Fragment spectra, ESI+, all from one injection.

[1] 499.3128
strong (>30%): 101.071 [C4H9N2O+]
medium (5-30%): 497.276 496.339 481.339 457.348 437.253 399.241 [C22H31N4O3+] 299.006 297.978 284.811 283.260 208.919 206.150 [C8H20N3O3+] 85.103
-> Ion formula probably C24H43N4O7+. Elutes at 9.5 min.

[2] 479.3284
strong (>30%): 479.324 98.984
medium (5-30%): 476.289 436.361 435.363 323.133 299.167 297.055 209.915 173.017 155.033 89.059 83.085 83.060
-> Small ions: 89.059 C4H9O2+, 83.085 C6H11+, 83.060 C4H7N2+. No formula scored well. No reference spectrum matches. Elutes at 9.5 min.

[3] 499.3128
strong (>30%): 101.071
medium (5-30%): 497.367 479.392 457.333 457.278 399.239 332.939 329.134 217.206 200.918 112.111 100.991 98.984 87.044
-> Small ions: 112.111 C7H14N+, 101.071 C4H9N2O+, 87.044 C4H7O2+. No formula scored well. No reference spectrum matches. Elutes at 9.5 min.

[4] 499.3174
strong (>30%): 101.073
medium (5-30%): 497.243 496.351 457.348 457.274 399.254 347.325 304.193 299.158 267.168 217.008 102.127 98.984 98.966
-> Ion formula probably C29H43N2O5+. Much of the strong signal is not assigned to this ion. Elutes at 9.5 min.

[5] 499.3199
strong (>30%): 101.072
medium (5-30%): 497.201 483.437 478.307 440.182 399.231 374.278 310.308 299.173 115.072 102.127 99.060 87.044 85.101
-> Small ions: 102.127 C6H16N+, 87.044 C4H7O2+, 85.101 C6H13+. No formula scored well. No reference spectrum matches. Elutes at 9.6 min.

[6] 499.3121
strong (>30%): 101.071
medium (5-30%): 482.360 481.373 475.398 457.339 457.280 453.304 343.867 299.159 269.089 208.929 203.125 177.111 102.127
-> Mass differences fit CH2O2 to 453.304. Small ions: 101.071 C4H9N2O+. No formula scored well. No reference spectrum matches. Elutes at 9.6 min.

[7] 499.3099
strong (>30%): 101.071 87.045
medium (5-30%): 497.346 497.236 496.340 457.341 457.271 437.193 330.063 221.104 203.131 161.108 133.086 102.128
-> Small ions: 102.128 C6H16N+, 101.071 C4H9N2O+. No formula scored well. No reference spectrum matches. Elutes at 9.6 min.

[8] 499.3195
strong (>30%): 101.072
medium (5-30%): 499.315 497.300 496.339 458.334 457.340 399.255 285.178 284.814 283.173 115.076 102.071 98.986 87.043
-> Small ions: 101.072 C4H9N2O+. No formula scored well. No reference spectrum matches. Elutes at 9.6 min.

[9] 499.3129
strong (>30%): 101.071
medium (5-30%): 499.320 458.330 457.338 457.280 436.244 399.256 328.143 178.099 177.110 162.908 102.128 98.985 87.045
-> Small ions: 102.128 C6H16N+, 101.071 C4H9N2O+. No formula scored well. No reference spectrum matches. Elutes at 9.7 min.

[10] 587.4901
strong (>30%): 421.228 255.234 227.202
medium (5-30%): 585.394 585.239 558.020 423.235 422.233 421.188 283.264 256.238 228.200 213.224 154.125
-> Ion formula probably C34H67O7+. This scan alone may not settle the call. Elutes at 9.7 min.

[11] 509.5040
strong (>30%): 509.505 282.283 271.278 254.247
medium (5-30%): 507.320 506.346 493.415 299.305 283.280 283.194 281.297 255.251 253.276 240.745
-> Ion formula probably C32H65N2O2+. Elutes at 9.7 min.

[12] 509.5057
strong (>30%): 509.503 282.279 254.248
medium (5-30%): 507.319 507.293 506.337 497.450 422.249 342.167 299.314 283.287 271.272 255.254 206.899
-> Ion formula probably C32H65N2O2+. This scan alone may not settle the call. Elutes at 9.7 min.

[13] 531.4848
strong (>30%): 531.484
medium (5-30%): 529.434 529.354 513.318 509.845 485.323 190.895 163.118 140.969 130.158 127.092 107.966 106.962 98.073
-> Ion formula probably C32H64N2NaO2+. Another ion of the same compound would help confirm this. Elutes at 9.7 min.

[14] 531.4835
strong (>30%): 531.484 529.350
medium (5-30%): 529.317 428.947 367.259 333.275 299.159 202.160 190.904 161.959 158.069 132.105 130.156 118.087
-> Ion formula probably C32H64N2NaO2+. Another ion of the same compound would help confirm this. Elutes at 9.7 min.

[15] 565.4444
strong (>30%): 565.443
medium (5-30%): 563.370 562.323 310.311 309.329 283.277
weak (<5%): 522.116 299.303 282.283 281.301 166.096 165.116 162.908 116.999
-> Ion formula probably C32H62NaO6+. Another ion of the same compound would help confirm this. Elutes at 9.7 min.

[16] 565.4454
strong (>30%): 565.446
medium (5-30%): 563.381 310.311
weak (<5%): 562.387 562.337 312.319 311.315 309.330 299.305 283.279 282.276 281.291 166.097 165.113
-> Ion formula probably C32H62NaO6+. Another ion of the same compound would help confirm this. Elutes at 9.8 min.

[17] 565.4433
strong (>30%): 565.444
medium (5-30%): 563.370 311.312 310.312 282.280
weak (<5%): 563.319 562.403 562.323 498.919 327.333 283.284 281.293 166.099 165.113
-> Ion formula probably C32H62NaO6+. Another ion of the same compound would help confirm this. Elutes at 9.8 min.

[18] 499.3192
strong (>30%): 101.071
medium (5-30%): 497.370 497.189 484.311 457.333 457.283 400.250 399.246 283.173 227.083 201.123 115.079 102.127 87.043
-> Small ions: 102.127 C6H16N+, 101.071 C4H9N2O+, 87.043 C4H7O2+. No formula scored well. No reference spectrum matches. Elutes at 9.8 min.

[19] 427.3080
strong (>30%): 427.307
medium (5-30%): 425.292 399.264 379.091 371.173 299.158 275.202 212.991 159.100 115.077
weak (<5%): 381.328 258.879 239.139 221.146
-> No formula scored well. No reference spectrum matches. Elutes at 9.8 min.

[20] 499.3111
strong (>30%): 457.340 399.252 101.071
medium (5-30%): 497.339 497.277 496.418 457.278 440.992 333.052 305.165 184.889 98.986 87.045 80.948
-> Small ions: 101.071 C4H9N2O+. No formula scored well. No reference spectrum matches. Elutes at 9.9 min.

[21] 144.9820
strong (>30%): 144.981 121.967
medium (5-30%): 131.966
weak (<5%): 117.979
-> Likely inorganic or metal-containing ion. Elutes at 9.9 min.

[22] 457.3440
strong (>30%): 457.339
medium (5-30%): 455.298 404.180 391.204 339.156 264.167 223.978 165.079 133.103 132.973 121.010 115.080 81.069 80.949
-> Ion formula probably C28H45N2O3+. This scan alone may not settle the call. Elutes at 10.0 min.

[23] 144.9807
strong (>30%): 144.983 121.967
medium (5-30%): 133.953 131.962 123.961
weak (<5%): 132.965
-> Likely inorganic or metal-containing ion. Elutes at 10.0 min.

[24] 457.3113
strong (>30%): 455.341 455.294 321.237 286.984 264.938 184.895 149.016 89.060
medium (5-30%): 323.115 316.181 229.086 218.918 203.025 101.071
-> Small ions: 101.071 C4H9N2O+, 89.060 C4H9O2+. Often a marker: 89.060 (polyethylene glycol unit); isomers are possible. No formula scored well. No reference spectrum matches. Elutes at 10.0 min.

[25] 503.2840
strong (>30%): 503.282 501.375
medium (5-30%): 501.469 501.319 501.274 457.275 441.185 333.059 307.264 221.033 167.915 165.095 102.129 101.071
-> Small ions: 101.071 C4H9N2O+. No formula scored well. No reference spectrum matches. Elutes at 10.0 min.

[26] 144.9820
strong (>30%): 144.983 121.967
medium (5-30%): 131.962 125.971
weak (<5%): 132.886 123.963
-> Likely inorganic or metal-containing ion. Elutes at 10.0 min.

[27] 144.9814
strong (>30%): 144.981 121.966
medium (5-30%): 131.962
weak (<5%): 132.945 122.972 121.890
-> Likely inorganic or metal-containing ion. Elutes at 10.2 min.

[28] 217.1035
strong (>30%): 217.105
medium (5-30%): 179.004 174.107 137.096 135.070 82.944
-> Likely inorganic or metal-containing ion. This scan alone may not settle the call. Elutes at 10.2 min.

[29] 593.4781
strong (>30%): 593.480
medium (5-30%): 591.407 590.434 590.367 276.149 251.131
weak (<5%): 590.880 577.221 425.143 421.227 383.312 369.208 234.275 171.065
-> Ion formula probably C36H65O6+. This scan alone may not settle the call. Elutes at 10.3 min.

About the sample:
Sample origin: Homo sapiens
Acquired on: maXis impact HD
Method: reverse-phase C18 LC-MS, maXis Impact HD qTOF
Extract: 90% ethanol-water
Material: stool (fecal swab)
Data set: American Gut Phase 1 - Metabolomics
Accession: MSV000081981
